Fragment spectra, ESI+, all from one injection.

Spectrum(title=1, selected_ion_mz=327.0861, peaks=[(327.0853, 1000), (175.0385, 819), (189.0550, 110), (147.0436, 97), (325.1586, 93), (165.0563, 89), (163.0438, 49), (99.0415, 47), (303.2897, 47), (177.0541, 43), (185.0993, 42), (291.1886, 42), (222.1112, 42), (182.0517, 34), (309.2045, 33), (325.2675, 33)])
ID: Tentative composition C18H15O6+. RT = 158 s.
Peaks:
- 327.0853 C18H15O6+ (precursor)
- 189.0550 C11H9O3+
- 177.0541 C10H9O3+
- 175.0385 C10H7O3+
- 147.0436 C9H7O2+

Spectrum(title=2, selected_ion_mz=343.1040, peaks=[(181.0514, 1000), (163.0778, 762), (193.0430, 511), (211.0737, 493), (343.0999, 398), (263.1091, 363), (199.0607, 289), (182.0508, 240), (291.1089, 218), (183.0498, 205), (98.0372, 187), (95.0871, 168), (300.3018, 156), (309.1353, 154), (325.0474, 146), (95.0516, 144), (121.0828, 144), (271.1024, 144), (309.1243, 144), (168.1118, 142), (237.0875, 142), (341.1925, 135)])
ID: Tentative composition C15H19O9+. This scan alone may not settle the call. Some main peaks are unassigned, so the spectrum may be mixed. RT = 159 s

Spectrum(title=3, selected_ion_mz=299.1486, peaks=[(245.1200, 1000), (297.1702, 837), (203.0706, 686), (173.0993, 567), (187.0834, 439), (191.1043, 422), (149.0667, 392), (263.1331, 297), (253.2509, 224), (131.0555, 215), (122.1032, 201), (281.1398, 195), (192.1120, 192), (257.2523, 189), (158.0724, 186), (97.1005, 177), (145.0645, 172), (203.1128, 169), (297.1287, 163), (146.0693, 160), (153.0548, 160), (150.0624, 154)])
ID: Tentative composition C15H23O6+. This scan alone may not settle the call. Some main peaks are unassigned, so the spectrum may be mixed. RT = 151 s

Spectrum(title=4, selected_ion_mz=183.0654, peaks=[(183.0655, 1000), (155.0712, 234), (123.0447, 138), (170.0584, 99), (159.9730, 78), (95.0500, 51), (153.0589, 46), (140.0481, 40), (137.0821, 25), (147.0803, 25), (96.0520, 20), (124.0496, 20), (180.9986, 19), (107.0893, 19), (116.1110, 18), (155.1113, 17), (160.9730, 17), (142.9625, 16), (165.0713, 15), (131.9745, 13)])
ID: [M+H]+ of C9H10O4; best candidate, uncertain: Syringaldehyde, COc1cc(C=O)cc(OC)c1O. Likely class: Phenols. This scan alone may not settle the call. RT = 158 s.
Possible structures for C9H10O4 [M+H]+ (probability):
- 66% Syringaldehyde, COc1cc(C=O)cc(OC)c1O
- 34% not listed
Peaks:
- 183.0655 C9H11O4+ (precursor)
- 155.0712 C8H11O3+
- 123.0447 C7H7O2+
- 95.0500 C6H7O+

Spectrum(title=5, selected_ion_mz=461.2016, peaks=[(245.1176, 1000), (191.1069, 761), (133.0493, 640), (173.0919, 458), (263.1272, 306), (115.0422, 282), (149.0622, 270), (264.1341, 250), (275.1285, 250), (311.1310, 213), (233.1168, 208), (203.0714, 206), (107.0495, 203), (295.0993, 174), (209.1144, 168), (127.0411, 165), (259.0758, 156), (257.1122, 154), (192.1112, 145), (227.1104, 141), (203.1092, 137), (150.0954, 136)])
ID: [M+H]+ of C21H32O11; a weak lead is CC(CCc1ccc(O)cc1)OC1OC(COC2OCC(O)(CO)C2O)C(O)C(O)C1O or something close to it. RT = 148 s.
Peaks:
- 311.1310 C12H23O9+
- 263.1272 C15H19O4+
- 245.1176 C15H17O3+
- 233.1168 C14H17O3+
- 227.1104 C8H19O7+
- 203.0714 C12H11O3+
- 191.1069 C12H15O2+
- 133.0493 C5H9O4+
- 107.0495 C7H7O+

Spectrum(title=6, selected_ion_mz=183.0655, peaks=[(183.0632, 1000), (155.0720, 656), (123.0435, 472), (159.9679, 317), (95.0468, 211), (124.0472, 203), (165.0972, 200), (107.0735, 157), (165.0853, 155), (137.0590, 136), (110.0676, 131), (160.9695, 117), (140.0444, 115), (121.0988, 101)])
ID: Losses from the precursor: C2H4O2 to 123.0435. RT = 152 s

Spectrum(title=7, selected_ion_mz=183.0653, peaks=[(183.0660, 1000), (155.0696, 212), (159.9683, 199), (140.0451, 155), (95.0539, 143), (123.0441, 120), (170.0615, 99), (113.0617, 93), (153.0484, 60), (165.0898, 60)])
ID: [M+H]+ of C9H10O4; a weak lead is Syringaldehyde, COc1cc(C=O)cc(OC)c1O or something close to it. RT = 155 s

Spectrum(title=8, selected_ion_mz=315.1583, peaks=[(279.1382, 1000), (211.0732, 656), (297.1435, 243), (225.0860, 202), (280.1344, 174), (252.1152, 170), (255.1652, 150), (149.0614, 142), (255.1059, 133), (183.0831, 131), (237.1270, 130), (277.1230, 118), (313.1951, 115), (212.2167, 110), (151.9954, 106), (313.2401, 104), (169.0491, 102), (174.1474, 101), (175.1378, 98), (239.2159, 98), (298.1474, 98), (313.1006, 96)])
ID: Likely formula C19H22O4 ([M+H]+, ion C19H23O4+). Some main peaks are unassigned, so the spectrum may be mixed. RT = 160 s

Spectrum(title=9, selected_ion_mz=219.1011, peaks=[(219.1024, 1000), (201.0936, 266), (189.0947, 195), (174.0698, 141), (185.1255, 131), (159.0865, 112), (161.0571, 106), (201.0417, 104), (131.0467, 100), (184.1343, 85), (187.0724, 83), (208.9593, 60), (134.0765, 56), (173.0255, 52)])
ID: Composition C13H15O3+; not identified further. This scan alone may not settle the call. RT = 156 s

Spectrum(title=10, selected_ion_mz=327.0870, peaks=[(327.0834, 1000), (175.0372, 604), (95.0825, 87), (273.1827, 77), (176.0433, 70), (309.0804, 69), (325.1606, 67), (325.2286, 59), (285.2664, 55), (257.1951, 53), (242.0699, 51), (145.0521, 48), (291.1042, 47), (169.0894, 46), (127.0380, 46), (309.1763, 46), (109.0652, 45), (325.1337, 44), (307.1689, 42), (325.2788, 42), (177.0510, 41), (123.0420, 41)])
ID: Tentative composition C18H15O6+. This scan alone may not settle the call. RT = 156 s

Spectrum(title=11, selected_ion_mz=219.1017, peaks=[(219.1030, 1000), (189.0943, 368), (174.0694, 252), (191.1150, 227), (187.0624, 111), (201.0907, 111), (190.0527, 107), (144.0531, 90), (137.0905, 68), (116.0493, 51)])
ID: Composition C13H15O3+; not identified further. This scan alone may not settle the call. RT = 157 s

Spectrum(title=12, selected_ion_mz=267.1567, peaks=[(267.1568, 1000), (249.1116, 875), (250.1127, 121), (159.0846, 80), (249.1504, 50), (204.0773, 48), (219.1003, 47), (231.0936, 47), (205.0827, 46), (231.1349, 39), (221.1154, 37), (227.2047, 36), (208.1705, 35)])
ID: Tentative composition C15H23O4+. This scan alone may not settle the call. RT = 153 s

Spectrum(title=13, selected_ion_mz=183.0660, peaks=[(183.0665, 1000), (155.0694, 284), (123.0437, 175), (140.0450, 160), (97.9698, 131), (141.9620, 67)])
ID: [M+H]+ of C9H10O4; a weak lead is Syringaldehyde, COc1cc(C=O)cc(OC)c1O or something close to it. Likely class: Phenols. RT = 150 s.
Possible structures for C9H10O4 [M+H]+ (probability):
- 28% Syringaldehyde, COc1cc(C=O)cc(OC)c1O
- 72% not listed
Peaks:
- 183.0665 C9H11O4+ (precursor)
- 155.0694 C8H11O3+
- 123.0437 C7H7O2+

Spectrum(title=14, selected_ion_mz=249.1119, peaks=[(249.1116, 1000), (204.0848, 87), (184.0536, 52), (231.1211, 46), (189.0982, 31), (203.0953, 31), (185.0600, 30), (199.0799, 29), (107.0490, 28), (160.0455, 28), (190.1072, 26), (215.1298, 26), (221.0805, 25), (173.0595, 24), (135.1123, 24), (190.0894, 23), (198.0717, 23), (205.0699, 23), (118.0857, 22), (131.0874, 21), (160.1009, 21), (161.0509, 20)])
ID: Tentative composition C14H17O4+. This scan alone may not settle the call. RT = 148 s

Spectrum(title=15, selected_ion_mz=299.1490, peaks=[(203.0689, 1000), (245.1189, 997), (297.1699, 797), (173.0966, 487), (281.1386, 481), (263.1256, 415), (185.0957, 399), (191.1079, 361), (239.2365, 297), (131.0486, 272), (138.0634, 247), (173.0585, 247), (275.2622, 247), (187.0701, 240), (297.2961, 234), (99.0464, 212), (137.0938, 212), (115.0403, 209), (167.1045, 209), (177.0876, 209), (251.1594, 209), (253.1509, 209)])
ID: Tentative composition C15H23O6+. Some main peaks are unassigned, so the spectrum may be mixed. RT = 154 s

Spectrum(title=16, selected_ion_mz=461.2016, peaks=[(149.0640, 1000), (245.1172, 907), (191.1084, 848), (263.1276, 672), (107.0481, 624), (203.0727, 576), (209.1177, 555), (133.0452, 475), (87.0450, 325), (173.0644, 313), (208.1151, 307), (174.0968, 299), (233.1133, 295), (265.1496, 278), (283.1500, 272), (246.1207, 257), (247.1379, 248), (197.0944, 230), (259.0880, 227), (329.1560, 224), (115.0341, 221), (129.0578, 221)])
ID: Composition C21H33O11+; not identified further. Some main peaks are unassigned, so the spectrum may be mixed. RT = 147 s

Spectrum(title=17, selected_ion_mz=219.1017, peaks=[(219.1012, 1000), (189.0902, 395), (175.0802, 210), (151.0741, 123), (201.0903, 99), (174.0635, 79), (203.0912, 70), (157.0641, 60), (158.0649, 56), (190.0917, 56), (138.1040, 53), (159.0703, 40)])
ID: Tentative composition C13H15O3+. RT = 160 s.
Possible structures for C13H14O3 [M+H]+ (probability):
- 10% 4,5-dimethoxytricyclo[6.2.1.02,7]undeca-2,4,6-trien-9-one, COc1cc2c(cc1OC)C1CC2CC1=O
- 90% not listed
Peaks:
- 219.1012 C13H15O3+ (precursor)
- 201.0903 C13H13O2+
- 189.0902 C12H13O2+
- 157.0641 C11H9O+
- 151.0741 C9H11O2+

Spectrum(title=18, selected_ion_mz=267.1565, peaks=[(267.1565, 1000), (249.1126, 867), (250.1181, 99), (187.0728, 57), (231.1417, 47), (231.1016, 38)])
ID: Tentative composition C15H23O4+. This scan alone may not settle the call. RT = 154 s

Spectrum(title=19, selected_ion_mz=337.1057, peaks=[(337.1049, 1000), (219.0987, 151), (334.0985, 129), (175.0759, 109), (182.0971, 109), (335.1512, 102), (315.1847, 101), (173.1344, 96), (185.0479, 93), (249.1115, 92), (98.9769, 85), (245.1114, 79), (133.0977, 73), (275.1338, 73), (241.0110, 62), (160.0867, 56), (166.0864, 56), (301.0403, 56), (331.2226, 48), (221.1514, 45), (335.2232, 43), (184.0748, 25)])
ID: Composition C18H18NaO5+; not identified further. This ion alone may not settle the call. RT = 157 s

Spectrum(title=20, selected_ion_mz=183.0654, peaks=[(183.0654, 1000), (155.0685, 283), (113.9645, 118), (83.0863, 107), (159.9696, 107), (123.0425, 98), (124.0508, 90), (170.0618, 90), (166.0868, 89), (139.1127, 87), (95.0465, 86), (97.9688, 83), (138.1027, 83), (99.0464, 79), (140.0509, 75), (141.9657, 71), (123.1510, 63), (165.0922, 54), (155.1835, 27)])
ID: Composition C9H11O4+; not identified further. RT = 153 s

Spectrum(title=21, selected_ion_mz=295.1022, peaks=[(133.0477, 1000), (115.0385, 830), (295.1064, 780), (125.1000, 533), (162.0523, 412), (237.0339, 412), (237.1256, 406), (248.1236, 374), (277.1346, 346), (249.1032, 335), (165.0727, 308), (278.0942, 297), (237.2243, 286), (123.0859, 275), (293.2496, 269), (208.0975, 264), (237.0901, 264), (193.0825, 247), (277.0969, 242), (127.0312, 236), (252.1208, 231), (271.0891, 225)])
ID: Losses from the precursor: C6H12O6 to 115.0385. Low-mass fragments fit 115.0385 C5H7O3+. RT = 154 s

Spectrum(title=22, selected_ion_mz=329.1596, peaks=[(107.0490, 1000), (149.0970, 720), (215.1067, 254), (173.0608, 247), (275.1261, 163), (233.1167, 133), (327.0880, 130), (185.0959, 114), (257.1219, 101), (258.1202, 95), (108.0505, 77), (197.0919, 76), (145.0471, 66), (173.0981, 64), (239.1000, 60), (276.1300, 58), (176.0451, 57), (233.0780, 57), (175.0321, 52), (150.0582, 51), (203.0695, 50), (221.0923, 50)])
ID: [M+H]+ of C16H24O7; a weak lead is Rhododendrin, CC(CCc1ccc(O)cc1)OC1OC(CO)C(O)C(O)C1O or something close to it. RT = 153 s.
Possible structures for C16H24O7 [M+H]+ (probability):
- 38% Rhododendrin, CC(CCc1ccc(O)cc1)OC1OC(CO)C(O)C(O)C1O
- 5% CC(O)CCc1ccc(OC2OC(CO)C(O)C(O)C2O)cc1
- 57% not listed
Peaks:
- 275.1261 C16H19O4+
- 233.1167 C14H17O3+
- 215.1067 C14H15O2+
- 185.0959 C13H13O+
- 173.0608 C11H9O2+
- 149.0970 C10H13O+
- 107.0490 C7H7O+

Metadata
Mass spectrometer: maXis
Study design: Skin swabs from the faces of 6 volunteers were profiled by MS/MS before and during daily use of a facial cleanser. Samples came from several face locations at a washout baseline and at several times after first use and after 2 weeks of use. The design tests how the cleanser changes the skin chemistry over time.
Sample metadata: run type: blank
Data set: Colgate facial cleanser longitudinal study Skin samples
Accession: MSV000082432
